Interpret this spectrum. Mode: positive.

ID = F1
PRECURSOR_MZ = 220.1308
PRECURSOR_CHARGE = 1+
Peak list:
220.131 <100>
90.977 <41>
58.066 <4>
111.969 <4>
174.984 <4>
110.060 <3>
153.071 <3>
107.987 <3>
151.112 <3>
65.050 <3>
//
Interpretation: Reads as inorganic or metal-containing ion. This scan alone may not settle the call. It comes off at 3.3 min.

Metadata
MS platform: Q Exactive
Study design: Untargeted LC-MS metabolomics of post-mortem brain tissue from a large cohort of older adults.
This injection: run type: blank
Title: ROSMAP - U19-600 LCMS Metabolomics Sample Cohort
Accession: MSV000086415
